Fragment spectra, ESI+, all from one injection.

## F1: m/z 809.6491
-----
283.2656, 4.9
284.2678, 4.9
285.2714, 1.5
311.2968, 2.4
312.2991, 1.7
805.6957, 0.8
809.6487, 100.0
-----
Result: Best ion formula, uncertain: C46H90NaO9+. Another ion of the same compound would help confirm this. Retention time: 566 s.

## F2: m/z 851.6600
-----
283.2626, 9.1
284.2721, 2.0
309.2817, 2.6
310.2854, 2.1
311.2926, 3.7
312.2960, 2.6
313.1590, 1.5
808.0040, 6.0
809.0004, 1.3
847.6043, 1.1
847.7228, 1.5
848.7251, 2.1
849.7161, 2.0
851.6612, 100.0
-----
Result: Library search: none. Formula: undetermined. Retention time: 572 s.

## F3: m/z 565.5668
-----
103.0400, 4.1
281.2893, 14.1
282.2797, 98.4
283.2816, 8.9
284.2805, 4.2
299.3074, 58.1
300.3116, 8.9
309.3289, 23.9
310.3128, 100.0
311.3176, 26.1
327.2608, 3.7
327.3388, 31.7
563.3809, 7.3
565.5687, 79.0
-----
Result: The ion is C36H73N2O2+. This scan alone may not settle the call. Retention time: 574 s.

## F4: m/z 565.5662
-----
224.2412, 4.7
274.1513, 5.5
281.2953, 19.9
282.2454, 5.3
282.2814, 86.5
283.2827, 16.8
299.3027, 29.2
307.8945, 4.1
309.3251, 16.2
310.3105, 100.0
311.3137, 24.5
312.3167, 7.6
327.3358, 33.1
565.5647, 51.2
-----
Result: [M+H]+ of C36H72N2O2; a weak lead is N-[2-(hexadecanoylamino)ethyl]octadecanamide, CCCCCCCCCCCCCCCCCC(=O)NCCNC(=O)CCCCCCCCCCCCCCC or something close to it. This scan alone may not settle the call. Retention time: 575 s.
Fragment ions: 281.2953 C18H37N2+; 309.3251 C20H41N2+; 310.3105 C20H40NO+; 327.3358 C20H43N2O+; 565.5647 C36H73N2O2+ precursor
Ranked candidates for C36H72N2O2 [M+H]+: N-[2-(hexadecanoylamino)ethyl]octadecanamide, CCCCCCCCCCCCCCCCCC(=O)NCCNC(=O)CCCCCCCCCCCCCCC: 69%; none of these: 31%

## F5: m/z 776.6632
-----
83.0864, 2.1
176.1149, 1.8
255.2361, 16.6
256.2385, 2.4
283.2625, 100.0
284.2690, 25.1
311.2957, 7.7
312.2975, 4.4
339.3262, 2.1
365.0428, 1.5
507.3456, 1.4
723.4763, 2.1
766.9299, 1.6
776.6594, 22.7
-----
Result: Best ion formula, uncertain: C44H90NO9+. Retention time: 576 s.
Fragment ions: 283.2625 C18H35O2+; 311.2957 C20H39O2+; 776.6594 C44H90NO9+ precursor
Ranked candidates for C44H86O9 [M+NH4]+: CCCCCCCCCCCCCCCC(=O)OCCOCCOCCOCCOCCOCCOC(=O)CCCCCCCCCCCCCCC: 30%; none of these: 70%

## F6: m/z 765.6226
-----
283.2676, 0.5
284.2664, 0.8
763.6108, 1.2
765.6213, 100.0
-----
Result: Best ion formula, uncertain: C44H86NaO8+. Another ion of the same compound would help confirm this. Retention time: 581 s.

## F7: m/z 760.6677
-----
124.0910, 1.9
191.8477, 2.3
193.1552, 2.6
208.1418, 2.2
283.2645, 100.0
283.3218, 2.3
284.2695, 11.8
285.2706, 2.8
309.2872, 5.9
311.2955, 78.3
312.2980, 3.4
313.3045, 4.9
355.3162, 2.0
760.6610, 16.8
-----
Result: [M+NH4]+ of C44H86O8; a weak lead is CCCCCCCCCCCCCCCCCC(=O)OCCOCCOCCOCCOCCOC(=O)CCCCCCCCCCCCCCC or something close to it. Likely class: Glycerolipids. Retention time: 582 s.
Fragment ions: 283.2645 C18H35O2+; 311.2955 C20H39O2+; 760.6610 C44H90NO8+ precursor
Ranked candidates for C44H86O8 [M+NH4]+: CCCCCCCCCCCCCCCCCC(=O)OCCOCCOCCOCCOCCOC(=O)CCCCCCCCCCCCCCC: 45%; none of these: 55%

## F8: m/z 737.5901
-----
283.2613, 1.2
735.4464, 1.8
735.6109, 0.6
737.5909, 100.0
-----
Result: Best ion formula, uncertain: C44H81O8+. This scan alone may not settle the call. Retention time: 582 s.

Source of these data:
Organism: Homo sapiens
Mass spectrometer: maXis
Material: feces (swab extract)
Extract: 90% ethanol
Study: AMG 500 09202016
Repository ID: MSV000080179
